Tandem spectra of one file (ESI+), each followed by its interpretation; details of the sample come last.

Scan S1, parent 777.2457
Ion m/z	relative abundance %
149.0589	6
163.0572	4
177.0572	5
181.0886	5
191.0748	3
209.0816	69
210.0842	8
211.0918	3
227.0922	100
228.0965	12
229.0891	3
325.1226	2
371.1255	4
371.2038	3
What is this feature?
Ion formula probably C33H45O21+. (p = 0.66). Retention 205 s.
Assigned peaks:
  149.0589 C9H9O2+
  209.0816 C11H13O4+
  227.0922 C11H15O5+

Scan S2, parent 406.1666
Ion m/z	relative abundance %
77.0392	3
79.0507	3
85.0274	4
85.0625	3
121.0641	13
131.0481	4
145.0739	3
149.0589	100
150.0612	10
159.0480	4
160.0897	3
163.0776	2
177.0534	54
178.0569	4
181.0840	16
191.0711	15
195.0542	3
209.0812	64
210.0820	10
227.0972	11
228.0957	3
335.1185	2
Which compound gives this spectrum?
[M+NH4]+ of C17H24O10; a weak lead is Geniposide, COC(=O)C1=COC(OC2OC(CO)C(O)C(O)C2O)C2C(CO)=CCC12 or something close to it. This scan alone may not settle the call. (p = 0.60). Retention 230 s.
Assigned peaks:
  121.0641 C8H9O+
  149.0589 C9H9O2+
  177.0534 C10H9O3+
  181.0840 C10H13O3+
  191.0711 C11H11O3+
  209.0812 C11H13O4+
Structure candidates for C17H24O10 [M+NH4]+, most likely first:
  Geniposide, COC(=O)C1=COC(OC2OC(CO)C(O)C(O)C2O)C2C(CO)=CCC12 0.60
  7,8-Dehydropenstemonoside, COC(=O)C1=COC(OC2OC(CO)C(O)C(O)C2O)C2C(C)=CC(O)C12 0.05
  something else 0.35

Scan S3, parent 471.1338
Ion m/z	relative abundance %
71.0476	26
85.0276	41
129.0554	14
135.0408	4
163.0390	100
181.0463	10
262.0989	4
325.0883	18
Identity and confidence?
Reads as metal adduct ion. (p = 0.58). Retention 288 s.

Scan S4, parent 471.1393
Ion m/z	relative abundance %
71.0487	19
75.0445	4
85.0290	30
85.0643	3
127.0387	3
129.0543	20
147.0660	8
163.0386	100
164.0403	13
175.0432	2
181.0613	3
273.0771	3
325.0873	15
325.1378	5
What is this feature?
Reads as metal adduct ion. (p = 0.58). Retention 289 s.

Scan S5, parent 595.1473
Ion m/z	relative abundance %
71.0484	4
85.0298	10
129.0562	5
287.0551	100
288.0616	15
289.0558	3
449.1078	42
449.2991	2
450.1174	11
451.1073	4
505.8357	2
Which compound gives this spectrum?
C30H27O13+; most likely C30H26O13 as [M+H]+. No structure assigned. Class: Flavonoids. (p = 0.73). Retention 341 s.
Assigned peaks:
  85.0298 C4H5O2+
  129.0562 C6H9O3+
  287.0551 C15H11O6+
  449.1078 C21H21O11+
Structure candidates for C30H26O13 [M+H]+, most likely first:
  Tiliroside, O=C(C=Cc1ccc(O)cc1)OCC1OC(Oc2c(-c3ccc(O)cc3)oc3cc(O)cc(O)c3c2=O)C(O)C(O)C1O 0.10
  buddlenoid A, O=C(C=Cc1ccc(O)cc1)OCC1OC(Oc2cc(O)c3c(=O)c(O)c(-c4ccc(O)cc4)oc3c2)C(O)C(O)C1O 0.05
  O=C(C=Cc1ccc(O)cc1)OCC1OC(Oc2cc3c(O)cc(=O)cc-3oc2-c2ccc(O)c(O)c2)C(O)C(O)C1O 0.04
  7-O-(4-Hydroxycinnamoyl) astragalin, O=C(C=Cc1ccc(O)cc1)Oc1cc(O)c2c(=O)c(OC3OC(CO)C(O)C(O)C3O)c(-c3ccc(O)cc3)oc2c1 0.03
  something else 0.78

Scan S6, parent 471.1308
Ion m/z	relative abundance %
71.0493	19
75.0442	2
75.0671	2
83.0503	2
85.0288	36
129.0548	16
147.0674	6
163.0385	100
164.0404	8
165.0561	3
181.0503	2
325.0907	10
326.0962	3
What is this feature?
Reads as metal adduct ion. (p = 0.58). Retention 344 s.

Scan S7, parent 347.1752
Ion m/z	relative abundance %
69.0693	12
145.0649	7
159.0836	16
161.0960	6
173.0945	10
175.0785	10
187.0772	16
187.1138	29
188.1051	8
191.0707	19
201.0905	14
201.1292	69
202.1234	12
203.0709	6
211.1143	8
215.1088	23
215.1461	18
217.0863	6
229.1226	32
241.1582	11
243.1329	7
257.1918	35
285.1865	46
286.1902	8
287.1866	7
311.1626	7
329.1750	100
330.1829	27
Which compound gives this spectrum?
Probably not a sample metabolite as such: calcium adduct ion, CaC18H29NO3+. (p = 0.55). Retention 447 s.

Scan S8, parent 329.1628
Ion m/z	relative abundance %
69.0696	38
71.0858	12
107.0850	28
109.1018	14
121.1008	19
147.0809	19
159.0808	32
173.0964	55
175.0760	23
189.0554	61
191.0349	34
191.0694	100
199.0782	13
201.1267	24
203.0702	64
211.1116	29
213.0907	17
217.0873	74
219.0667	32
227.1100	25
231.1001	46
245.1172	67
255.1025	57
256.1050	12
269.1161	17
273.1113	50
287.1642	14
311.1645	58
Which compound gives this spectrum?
Reads as metal adduct ion. (p = 0.50). Retention 576 s.

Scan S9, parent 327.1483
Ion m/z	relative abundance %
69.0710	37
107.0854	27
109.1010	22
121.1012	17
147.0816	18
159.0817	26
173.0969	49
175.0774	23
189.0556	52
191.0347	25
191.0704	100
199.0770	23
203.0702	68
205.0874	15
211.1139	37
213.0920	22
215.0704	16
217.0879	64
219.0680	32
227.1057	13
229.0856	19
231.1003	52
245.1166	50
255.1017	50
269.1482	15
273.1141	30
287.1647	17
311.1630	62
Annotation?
Probably not a sample metabolite as such: calcium adduct ion, CaC18H25NO2+. (p = 0.66). Retention 577 s.

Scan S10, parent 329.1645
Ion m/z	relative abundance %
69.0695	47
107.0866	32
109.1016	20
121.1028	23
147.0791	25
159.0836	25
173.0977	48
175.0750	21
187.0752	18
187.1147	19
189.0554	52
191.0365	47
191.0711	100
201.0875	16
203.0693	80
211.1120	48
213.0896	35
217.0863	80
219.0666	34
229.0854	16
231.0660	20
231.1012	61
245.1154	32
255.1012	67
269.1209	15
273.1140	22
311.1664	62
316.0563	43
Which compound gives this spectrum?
Reads as metal adduct ion. (p = 0.50). Retention 611 s.

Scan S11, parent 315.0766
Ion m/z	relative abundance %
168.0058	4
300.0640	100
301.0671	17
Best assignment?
Reads as metal adduct ion. (p = 0.62). Retention 724 s.

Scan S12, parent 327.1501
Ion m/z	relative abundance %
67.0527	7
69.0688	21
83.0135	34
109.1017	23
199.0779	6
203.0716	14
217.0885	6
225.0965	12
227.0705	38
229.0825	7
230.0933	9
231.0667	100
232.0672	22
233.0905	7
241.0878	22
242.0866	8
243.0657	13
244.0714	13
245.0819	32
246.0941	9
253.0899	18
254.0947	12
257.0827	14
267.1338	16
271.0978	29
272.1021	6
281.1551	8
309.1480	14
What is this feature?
Reads as metal adduct ion. (p = 0.57). Retention 865 s.

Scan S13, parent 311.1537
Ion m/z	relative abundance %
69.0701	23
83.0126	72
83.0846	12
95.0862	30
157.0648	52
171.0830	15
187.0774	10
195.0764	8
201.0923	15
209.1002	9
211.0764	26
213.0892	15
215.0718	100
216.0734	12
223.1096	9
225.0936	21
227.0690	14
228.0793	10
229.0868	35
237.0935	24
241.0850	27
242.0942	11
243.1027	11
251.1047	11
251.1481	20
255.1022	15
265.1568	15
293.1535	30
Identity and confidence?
Probably not a sample metabolite as such: calcium adduct ion, CaC15H27O4+. (p = 0.54). Retention 996 s.

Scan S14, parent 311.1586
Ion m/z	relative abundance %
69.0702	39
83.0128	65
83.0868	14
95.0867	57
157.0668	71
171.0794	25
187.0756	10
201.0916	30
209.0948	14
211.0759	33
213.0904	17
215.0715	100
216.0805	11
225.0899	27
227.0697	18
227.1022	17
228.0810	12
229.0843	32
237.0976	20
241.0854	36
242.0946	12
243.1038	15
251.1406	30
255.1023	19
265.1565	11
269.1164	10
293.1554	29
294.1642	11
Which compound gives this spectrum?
Probably not a sample metabolite as such: calcium adduct ion, CaC15H27O4+. (p = 0.54). Retention 997 s.

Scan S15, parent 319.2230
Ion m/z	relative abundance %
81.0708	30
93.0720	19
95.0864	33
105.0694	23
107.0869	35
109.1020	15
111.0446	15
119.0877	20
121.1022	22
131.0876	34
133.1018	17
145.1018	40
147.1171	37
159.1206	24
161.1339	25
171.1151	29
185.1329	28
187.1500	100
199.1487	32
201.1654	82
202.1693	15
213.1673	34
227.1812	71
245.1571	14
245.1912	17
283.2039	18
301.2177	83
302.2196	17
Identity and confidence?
Ion formula probably C20H31O3+. (p = 0.80). Retention 1097 s.
Assigned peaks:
  81.0708 C6H9+
  95.0864 C7H11+
  105.0694 C8H9+
  107.0869 C8H11+
  109.1020 C8H13+
  111.0446 C6H7O2+
  121.1022 C9H13+
  133.1018 C10H13+
  145.1018 C11H13+
  147.1171 C11H15+
  161.1339 C12H17+
  171.1151 C13H15+
  185.1329 C14H17+
  187.1500 C14H19+
  199.1487 C15H19+
  201.1654 C15H21+
  227.1812 C17H23+
  245.1912 C17H25O+
  283.2039 C20H27O+
  301.2177 C20H29O2+

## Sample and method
Organism: Eremophila glabra
Instrument: micrOTOF-Q II
Preparation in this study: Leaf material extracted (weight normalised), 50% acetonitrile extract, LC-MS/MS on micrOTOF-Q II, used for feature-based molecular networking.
Setting: eremean
Phylogenetic clade: h14
Material: leaf extract
Dataset: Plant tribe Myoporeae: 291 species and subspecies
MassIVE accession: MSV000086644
